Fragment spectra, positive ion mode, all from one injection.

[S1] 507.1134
137.0594: 1%; 242.0575: 2%; 258.0522: 1%; 270.0526: 7%; 273.0399: 1%; 286.0476: 1%; 287.0551: 3%; 301.0337: 2%; 302.0426: 2%; 315.0499: 32% C16H11O7+; 316.0574: 4%; 331.0812: 100% C17H15O7+; 507.1137: 5% C23H23O13+ precursor
Call: Likely formula C23H22O13 ([M+H]+, ion C23H23O13+). Likely class: Flavonoids. Confidence 0.91. CE 27.5.
Possible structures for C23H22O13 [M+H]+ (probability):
  0.13 7-GlcA tricin, COc1cc(-c2cc(=O)c3c(O)cc(OC4OC(C(=O)O)C(O)C(O)C4O)cc3o2)cc(OC)c1O
  0.87 none of these

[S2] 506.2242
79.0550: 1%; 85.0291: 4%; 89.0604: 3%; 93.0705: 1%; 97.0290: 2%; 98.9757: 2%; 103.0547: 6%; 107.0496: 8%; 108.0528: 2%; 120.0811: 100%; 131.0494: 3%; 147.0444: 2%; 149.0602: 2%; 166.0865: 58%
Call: Formula candidates: C22H36NO12+, score 0.86. The first would be C22H32O12 as [M+NH4]+. Under C22H36NO12+: fragment formulas: 166.0865 C9H12NO2+, 107.0496 C7H7O+, 103.0547 C8H7+, 85.0291 C4H5O2+. CE 27.5.

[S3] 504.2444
69.0343: 10% C4H5O+; 75.0448: 7% C3H7O2+; 79.0550: 16% C6H7+; 81.0342: 9% C5H5O+; 91.0549: 11% C7H7+; 93.0705: 88% C7H9+; 105.0704: 8% C8H9+; 107.0860: 16% C8H11+; 119.0858: 12% C9H11+; 121.1015: 100% C9H13+; 149.0963: 34% C10H13O+; 167.1069: 33% C10H15O2+; 293.1386: 8% C16H21O5+; 311.1491: 30% C16H23O6+
Call: Ion formula probably C23H38NO11+. Confidence 0.83. CE 27.5.

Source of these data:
Source given for the study: Salix chienii
MS platform: Q Exactive
Data set: Reference metabolome of Salix chienii, several tissues, redundant spectra removed
